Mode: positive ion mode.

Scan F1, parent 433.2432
* 125.102; 9.7%
* 126.096; 7.4%
* 143.111; 9.2%
* 167.044; 14.4%
* 177.124; 3.3%
* 185.115; 12.0%
* 189.095; 6.7%
* 209.125; 8.9%
* 226.088; 7.2%
* 227.127; 81.0% "C12H19O4+"
* 227.244; 3.4%
* 228.129; 10.7%
* 229.136; 8.9%
* 231.100; 7.2% "C14H15O3+"
* 233.110; 7.4%
* 235.945; 2.3%
* 245.136; 100.0% "C12H21O5+"
* 246.149; 5.2%
* 247.143; 9.2%
* 251.141; 4.3%
* 253.156; 3.9%
* 253.226; 3.0%
* 269.137; 9.2% "C14H21O5+"
* 279.104; 8.4%
* 281.079; 5.6%
* 327.151; 7.0%
* 335.206; 2.5%
* 377.227; 8.0%
* 397.226; 5.9%
* 398.214; 12.3%
* 415.237; 24.8%
* 416.227; 5.9%
* 417.236; 5.2%
* 431.235; 6.6%
* 433.242; 7.4%
Result: Ion formula probably C21H37O9+. RT 4.4 min.

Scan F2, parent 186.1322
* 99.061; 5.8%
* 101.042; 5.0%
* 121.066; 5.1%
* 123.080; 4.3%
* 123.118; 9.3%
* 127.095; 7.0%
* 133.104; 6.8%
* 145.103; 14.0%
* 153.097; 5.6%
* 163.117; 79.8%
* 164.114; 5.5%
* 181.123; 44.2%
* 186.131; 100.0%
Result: Low-mass fragments fit 123.118 C9H15+. No confident formula. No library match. RT 3.9 min.

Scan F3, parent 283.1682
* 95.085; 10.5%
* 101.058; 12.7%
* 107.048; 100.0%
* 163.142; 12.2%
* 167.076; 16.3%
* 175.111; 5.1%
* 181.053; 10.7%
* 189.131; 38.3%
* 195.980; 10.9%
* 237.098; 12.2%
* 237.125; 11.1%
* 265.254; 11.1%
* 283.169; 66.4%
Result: Ion formula probably C19H23O2+. RT 4.5 min.

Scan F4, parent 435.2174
* 147.080; 20.2% "C10H11O+"
* 159.077; 11.6%
* 161.095; 15.9% "C11H13O+"
* 171.079; 30.6% "C12H11O+"
* 172.084; 11.3%
* 173.097; 15.4%
* 211.111; 10.9% "C15H15O+"
* 213.128; 47.0%
* 223.112; 10.4%
* 225.126; 32.3% "C16H17O+"
* 233.094; 12.3% "C17H13O+"
* 237.123; 22.2%
* 239.144; 19.1%
* 247.112; 17.4% "C15H16FO2+"
* 251.144; 16.9%
* 253.125; 15.0%
* 253.160; 16.2%
* 263.140; 21.1%
* 265.156; 15.1% "C19H21O+"
* 275.144; 11.4% "C17H20FO2+"
* 279.139; 20.1% "C16H20FO3+"
* 281.152; 16.1%
* 283.167; 11.0% "C19H23O2+"
* 293.155; 31.6% "C17H22FO3+"
* 311.163; 24.4%
* 312.168; 12.1%
* 321.149; 35.0%
* 339.161; 72.8%
* 340.159; 13.1%
* 357.171; 50.0% "C18H26FO6+ loss of C6H6"
* 358.171; 13.3%
* 397.202; 67.1%
* 398.209; 15.5%
* 415.211; 100.0% "C24H31O6+ loss of HF"
* 416.214; 27.5%
* 435.217; 41.7% "precursor"
Result: Likely Triamcinolone acetonide, CC1(C)OC2CC3C4CCC5=CC(=O)C=CC5(C)C4(F)C(O)CC3(C)C2(C(=O)CO)O1 (C24H31FO6, [M+H]+). Class: Steroids and steroid derivatives. RT 4.3 min.
Chance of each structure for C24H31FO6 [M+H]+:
- Triamcinolone acetonide, CC1(C)OC2CC3C4CCC5=CC(=O)C=CC5(C)C4(F)C(O)CC3(C)C2(C(=O)CO)O1 (0.70)
- not listed (0.30)

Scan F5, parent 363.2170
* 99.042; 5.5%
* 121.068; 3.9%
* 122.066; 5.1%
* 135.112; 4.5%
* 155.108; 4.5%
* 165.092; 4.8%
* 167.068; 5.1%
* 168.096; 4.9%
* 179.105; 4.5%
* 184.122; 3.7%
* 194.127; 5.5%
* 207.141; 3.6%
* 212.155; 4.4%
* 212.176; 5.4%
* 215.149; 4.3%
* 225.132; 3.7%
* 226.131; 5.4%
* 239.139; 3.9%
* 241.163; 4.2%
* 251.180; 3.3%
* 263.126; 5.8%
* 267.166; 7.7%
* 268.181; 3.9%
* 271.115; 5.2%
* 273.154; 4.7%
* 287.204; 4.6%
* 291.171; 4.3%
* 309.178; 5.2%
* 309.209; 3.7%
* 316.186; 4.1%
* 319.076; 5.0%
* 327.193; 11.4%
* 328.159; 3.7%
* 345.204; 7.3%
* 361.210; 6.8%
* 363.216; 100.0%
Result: Tentatively Hydrocortisone, CC12CCC(=O)C=C1CCC1C2C(O)CC2(C)C1CCC2(O)C(=O)CO or a related isomer (C21H30O5, [M+H]+). RT 3.8 min.

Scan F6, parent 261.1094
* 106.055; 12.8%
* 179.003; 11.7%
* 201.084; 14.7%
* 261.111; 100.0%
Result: Ion formula probably C13H18NaO4+. This scan alone may not settle the call. RT 4.2 min.

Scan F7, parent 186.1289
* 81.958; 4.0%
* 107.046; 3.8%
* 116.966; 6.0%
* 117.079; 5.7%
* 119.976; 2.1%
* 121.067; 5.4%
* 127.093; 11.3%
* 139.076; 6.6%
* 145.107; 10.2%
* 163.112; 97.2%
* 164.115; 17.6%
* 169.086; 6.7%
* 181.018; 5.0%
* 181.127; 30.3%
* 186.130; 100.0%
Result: No confident formula. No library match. RT 3.9 min.

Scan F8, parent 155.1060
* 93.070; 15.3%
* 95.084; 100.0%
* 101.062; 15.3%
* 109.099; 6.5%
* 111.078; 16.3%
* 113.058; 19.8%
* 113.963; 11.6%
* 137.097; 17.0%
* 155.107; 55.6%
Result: Composition C9H15O2+; not identified further. This scan alone may not settle the call. Much of the strong signal is not assigned to this ion. RT 3.7 min.

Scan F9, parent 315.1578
* 80.946; 5.2%
* 99.042; 7.0%
* 157.105; 5.5%
* 167.083; 3.3%
* 179.009; 8.5%
* 181.048; 7.6%
* 195.970; 5.0%
* 199.077; 16.0% "C13H11O2+"
* 211.074; 26.6% "C14H11O2+"
* 218.067; 6.3%
* 223.951; 6.6%
* 233.132; 8.1% "C18H17+ loss of CH6O4"
* 237.087; 15.1%
* 238.102; 4.7%
* 240.853; 8.7%
* 241.080; 6.4%
* 279.138; 100.0% "C19H19O2+ loss of 2 H2O"
* 279.769; 3.4%
* 280.142; 11.4%
* 283.026; 3.8%
* 286.104; 6.4%
* 297.151; 10.2%
* 313.307; 5.5%
Result: C19H23O4+; most likely C19H22O4 as [M+H]+. No structure assigned. RT 3.6 min.

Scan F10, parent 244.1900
* 91.049; 3.0%
* 135.118; 4.1%
* 154.161; 2.6%
* 163.150; 7.1%
* 180.177; 12.7%
* 199.182; 3.4%
* 208.174; 5.1%
* 214.141; 2.9%
* 225.181; 3.0%
* 226.147; 2.4%
* 226.179; 100.0% "C13H24NO2+ loss of H2O"
* 226.215; 10.5%
* 227.133; 3.5%
* 227.181; 19.9%
* 244.190; 9.9% "precursor"
Result: Tentatively N-Undecanoylglycine, CCCCCCCCCCC(=O)NCC(=O)O or a related isomer (C13H25NO3, [M+H]+). This scan alone may not settle the call. RT 4.2 min.
Chance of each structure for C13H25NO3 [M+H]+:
- N-Undecanoylglycine, CCCCCCCCCCC(=O)NCC(=O)O (0.64)
- not listed (0.36)

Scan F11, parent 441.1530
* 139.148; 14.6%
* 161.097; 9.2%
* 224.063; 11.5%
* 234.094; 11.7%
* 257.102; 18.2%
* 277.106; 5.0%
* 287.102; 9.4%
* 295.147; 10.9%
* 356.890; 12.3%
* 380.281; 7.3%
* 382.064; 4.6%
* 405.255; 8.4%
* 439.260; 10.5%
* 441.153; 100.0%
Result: Ion formula probably C22H26NaO8+. This scan alone may not settle the call. RT 3.8 min.

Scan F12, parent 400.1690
* 148.089; 9.5% "C5H14N3S+"
* 165.050; 10.3%
* 173.125; 14.9%
* 185.082; 6.7% "C12H11NO+•"
* 210.036; 21.4% "C13H8NS+"
* 210.157; 8.6%
* 219.091; 8.6% "C15H11N2+"
* 221.107; 47.9% "C15H13N2+"
* 239.071; 15.1% "C15H11O3+"
* 240.060; 20.0%
* 247.130; 22.9% "C13H17N3O2+•"
* 252.067; 9.7%
* 253.073; 9.7% "C15H11NO3+•"
* 253.890; 10.1%
* 254.073; 5.5% "C14H12N3S+"
* 255.071; 12.4% "C15H13NOS+•"
* 263.083; 7.8%
* 269.078; 7.1% "C14H11N3O3+•"
* 279.100; 35.9%
* 285.076; 10.7%
* 287.044; 8.8%
* 294.138; 8.0%
* 309.167; 15.6%
* 312.112; 9.0%
* 338.125; 13.2%
* 341.207; 9.7%
* 352.200; 8.8% "C21H26N3O2+ loss of OS"
* 354.292; 5.9%
* 356.148; 16.0%
* 359.018; 10.1%
* 363.126; 5.3%
* 370.064; 15.1%
* 384.162; 5.0%
* 398.254; 9.9%
* 400.167; 100.0% "precursor"
Result: Tentatively Quetiapine Sulfoxide, [O-][S+]1c2ccccc2N=C(N2CCN(CCOCCO)CC2)c2ccccc21 or a related isomer (C21H25N3O3S, [M+H]+). RT 3.7 min.
Chance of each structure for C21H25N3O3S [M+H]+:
- Quetiapine Sulfoxide, [O-][S+]1c2ccccc2N=C(N2CCN(CCOCCO)CC2)c2ccccc21 (0.43)
- [O-][N+]1(CCOCCO)CCN(C2=Nc3ccccc3Sc3ccccc32)CC1 (0.13)
- not listed (0.44)

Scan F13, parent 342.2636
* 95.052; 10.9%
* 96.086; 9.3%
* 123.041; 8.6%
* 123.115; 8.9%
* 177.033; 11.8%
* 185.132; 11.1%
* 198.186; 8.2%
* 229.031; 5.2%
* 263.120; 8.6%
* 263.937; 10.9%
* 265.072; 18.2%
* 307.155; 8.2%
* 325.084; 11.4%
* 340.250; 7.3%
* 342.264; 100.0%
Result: Ion formula probably C19H36NO4+. This scan alone may not settle the call. RT 3.8 min.

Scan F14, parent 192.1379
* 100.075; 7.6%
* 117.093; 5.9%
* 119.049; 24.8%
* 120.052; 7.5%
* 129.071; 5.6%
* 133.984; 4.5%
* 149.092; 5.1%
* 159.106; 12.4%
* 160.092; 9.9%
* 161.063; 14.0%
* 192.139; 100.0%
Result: [M+H]+ of C12H17NO; best candidate, uncertain: DEET, CCN(CC)C(=O)c1cccc(C)c1. RT 4.3 min.

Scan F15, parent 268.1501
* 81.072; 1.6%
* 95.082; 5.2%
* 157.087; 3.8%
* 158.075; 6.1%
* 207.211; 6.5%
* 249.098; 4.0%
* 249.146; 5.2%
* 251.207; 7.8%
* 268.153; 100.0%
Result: Ion formula probably C12H23NNaO4+. This ion alone may not settle the call. RT 3.4 min.

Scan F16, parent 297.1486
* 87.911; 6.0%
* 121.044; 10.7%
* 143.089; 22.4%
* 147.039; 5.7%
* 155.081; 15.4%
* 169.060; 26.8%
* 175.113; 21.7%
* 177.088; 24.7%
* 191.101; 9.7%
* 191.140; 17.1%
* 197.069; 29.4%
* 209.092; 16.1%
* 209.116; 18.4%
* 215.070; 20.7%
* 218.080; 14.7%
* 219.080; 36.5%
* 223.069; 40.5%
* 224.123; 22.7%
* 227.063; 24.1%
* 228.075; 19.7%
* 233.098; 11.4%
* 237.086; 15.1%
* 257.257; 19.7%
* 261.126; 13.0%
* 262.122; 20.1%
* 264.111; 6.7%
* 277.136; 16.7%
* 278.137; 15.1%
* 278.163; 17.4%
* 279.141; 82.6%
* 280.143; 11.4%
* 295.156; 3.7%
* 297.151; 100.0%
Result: Ion formula probably C19H21O3+. Much of the strong signal is not assigned to this ion. RT 3.5 min.

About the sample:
Species: Homo sapiens
Instrument: maXis
Preparation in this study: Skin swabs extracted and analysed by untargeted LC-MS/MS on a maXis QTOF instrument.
Material: skin swab
Clinical group: healthy
Study: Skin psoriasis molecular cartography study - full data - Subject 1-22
